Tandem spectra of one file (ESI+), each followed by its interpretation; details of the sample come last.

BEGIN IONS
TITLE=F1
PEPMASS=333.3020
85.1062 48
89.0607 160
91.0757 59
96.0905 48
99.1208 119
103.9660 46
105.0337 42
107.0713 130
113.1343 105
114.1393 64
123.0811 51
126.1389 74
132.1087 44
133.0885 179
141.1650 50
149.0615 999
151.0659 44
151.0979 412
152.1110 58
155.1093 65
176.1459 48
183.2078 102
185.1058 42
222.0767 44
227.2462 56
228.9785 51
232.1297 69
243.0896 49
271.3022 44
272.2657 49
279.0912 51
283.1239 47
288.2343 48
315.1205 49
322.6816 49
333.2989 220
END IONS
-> Tentative composition C19H41O4+. A better scan would help confirm this. Much of the strong signal is not assigned to this ion. RT = 418 s

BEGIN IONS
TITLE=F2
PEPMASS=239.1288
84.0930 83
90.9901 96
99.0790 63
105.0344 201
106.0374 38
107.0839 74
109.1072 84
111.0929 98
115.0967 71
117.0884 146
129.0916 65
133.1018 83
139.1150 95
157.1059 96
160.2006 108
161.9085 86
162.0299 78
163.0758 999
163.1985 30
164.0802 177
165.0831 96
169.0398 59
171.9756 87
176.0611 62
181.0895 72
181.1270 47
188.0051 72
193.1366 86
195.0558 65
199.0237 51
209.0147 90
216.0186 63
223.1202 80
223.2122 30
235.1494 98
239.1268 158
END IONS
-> Tentative composition C13H19O4+. RT = 422 s

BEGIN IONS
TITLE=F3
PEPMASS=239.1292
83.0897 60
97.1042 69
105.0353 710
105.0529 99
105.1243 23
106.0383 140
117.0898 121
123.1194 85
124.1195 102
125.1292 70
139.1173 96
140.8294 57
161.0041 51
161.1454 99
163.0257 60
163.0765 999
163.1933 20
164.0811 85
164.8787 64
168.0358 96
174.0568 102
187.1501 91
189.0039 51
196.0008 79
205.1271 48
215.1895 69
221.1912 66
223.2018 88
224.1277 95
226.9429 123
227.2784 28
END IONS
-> Ion formula C13H19O4+; adduct and structure open. A better scan would help confirm this. Much of the strong signal is not assigned to this ion. RT = 424 s

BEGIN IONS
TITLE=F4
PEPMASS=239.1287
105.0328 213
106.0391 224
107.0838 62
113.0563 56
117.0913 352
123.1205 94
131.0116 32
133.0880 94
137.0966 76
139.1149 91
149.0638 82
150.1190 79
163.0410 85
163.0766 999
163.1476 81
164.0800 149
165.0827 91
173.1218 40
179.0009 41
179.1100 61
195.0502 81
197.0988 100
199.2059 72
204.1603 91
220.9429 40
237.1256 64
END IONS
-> Likely formula C13H18O4 ([M+H]+, ion C13H19O4+). RT = 426 s

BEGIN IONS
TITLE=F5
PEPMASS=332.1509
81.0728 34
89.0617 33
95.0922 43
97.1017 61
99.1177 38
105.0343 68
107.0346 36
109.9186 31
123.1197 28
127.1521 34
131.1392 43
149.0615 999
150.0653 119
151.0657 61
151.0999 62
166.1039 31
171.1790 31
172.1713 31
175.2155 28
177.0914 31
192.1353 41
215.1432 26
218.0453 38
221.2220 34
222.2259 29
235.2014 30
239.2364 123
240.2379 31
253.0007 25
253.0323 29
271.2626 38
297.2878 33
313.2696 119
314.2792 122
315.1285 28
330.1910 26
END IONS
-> Tentative composition C18H22NO5+. A better scan would help confirm this. Much of the strong signal is not assigned to this ion. RT = 428 s

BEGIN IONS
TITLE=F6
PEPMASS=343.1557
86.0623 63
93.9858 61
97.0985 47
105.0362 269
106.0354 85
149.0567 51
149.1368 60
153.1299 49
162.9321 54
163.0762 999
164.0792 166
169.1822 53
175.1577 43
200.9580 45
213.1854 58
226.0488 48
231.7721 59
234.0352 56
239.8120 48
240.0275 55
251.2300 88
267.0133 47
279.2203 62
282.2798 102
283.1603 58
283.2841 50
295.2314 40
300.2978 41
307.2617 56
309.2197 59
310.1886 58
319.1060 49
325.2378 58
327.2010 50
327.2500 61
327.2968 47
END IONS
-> Tentative composition C20H23O5+. RT = 428 s

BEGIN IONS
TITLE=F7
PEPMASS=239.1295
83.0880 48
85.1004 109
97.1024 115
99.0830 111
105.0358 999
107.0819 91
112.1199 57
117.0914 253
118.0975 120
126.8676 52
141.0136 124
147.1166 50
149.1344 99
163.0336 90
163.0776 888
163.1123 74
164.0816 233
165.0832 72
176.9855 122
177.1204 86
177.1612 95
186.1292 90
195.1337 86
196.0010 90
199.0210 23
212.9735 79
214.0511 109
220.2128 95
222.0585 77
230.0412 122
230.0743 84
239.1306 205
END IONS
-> Ion formula C13H19O4+; adduct and structure open. A better scan would help confirm this. Much of the strong signal is not assigned to this ion. RT = 429 s

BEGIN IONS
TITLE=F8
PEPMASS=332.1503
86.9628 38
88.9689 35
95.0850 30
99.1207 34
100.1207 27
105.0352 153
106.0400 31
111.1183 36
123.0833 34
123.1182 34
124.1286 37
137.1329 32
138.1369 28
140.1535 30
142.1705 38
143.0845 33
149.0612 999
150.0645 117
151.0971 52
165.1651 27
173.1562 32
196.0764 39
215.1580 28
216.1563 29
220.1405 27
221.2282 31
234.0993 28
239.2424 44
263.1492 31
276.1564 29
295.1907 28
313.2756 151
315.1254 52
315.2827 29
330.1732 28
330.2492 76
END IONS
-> Tentative composition C18H22NO5+. RT = 432 s

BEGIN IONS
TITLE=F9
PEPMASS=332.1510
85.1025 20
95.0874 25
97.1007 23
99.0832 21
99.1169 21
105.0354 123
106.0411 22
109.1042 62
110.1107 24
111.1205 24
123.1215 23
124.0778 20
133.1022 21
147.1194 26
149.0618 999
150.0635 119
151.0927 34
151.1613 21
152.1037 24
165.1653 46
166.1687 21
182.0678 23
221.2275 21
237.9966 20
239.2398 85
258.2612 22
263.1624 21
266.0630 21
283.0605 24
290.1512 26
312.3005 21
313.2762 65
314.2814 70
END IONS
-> Tentative composition C18H22NO5+. A better scan would help confirm this. Much of the strong signal is not assigned to this ion. RT = 433 s

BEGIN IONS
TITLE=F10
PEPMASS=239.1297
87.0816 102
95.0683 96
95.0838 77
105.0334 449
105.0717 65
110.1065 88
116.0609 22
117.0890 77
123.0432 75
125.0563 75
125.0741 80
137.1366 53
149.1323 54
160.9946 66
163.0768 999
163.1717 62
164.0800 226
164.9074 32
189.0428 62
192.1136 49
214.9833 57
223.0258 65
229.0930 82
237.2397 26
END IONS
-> Tentative composition C13H19O4+. A better scan would help confirm this. RT = 433 s

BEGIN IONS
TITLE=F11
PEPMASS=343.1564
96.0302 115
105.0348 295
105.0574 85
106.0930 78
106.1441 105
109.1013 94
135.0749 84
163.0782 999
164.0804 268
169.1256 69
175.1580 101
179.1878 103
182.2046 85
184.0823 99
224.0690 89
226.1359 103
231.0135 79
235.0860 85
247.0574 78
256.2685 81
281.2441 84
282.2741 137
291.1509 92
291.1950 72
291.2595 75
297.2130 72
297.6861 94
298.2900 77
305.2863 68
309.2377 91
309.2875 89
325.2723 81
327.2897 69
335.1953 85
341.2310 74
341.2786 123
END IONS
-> Ion formula C20H23O5+; adduct and structure open. A better scan would help confirm this. Much of the strong signal is not assigned to this ion. RT = 434 s

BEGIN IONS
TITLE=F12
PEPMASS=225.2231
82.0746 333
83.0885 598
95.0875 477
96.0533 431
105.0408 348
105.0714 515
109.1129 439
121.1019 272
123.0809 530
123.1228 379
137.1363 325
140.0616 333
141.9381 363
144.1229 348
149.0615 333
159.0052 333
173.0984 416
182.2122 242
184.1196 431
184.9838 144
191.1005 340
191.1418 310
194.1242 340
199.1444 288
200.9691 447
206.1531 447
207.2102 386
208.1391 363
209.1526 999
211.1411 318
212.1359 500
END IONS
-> Tentative composition C15H29O+. A better scan would help confirm this. Much of the strong signal is not assigned to this ion. RT = 437 s

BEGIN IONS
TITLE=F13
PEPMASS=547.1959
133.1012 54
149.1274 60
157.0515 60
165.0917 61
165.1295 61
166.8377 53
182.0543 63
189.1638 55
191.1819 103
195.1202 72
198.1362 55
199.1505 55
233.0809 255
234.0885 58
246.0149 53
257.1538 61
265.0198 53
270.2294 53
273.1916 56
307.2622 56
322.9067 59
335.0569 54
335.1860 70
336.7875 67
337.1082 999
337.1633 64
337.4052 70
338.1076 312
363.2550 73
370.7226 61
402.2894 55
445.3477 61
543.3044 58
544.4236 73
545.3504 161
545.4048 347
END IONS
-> Low-mass fragments fit 149.1274 C6H17N2O2+, 133.1012 C10H13+. RT = 441 s

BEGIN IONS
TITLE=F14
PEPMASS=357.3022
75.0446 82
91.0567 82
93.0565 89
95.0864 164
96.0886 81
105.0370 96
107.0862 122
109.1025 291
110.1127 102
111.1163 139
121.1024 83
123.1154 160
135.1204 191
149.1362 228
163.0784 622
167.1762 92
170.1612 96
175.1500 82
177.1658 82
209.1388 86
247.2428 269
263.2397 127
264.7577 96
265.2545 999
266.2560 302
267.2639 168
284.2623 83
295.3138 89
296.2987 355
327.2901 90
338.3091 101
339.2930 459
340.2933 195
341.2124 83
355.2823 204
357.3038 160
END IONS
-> Tentative composition C21H41O4+. RT = 442 s

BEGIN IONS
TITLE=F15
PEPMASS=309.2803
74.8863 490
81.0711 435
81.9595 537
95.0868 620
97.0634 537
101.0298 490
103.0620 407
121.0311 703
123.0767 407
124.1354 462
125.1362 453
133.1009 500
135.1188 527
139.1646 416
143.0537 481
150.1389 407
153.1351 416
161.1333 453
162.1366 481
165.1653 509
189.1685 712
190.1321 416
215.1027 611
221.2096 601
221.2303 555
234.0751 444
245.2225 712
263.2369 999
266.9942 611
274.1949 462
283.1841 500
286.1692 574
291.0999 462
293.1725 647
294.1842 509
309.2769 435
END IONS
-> Tentative composition C20H37O2+. Much of the strong signal is not assigned to this ion. RT = 442 s

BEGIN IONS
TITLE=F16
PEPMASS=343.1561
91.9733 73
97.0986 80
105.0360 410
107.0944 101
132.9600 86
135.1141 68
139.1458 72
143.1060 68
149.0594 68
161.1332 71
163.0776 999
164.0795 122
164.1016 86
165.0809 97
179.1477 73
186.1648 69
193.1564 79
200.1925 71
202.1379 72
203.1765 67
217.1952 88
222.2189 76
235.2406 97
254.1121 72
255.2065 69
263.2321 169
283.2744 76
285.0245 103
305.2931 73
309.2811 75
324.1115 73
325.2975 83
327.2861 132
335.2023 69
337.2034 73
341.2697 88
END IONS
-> Ion formula C20H23O5+; adduct and structure open. A better scan would help confirm this. Much of the strong signal is not assigned to this ion. RT = 444 s

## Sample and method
Organism: Homo sapiens
MS platform: maXis
Preparation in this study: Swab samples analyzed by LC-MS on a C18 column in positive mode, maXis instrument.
Method: C18 column, positive mode, maXis
Material: swab, mouth
Dataset: Surferbiome London
Accession: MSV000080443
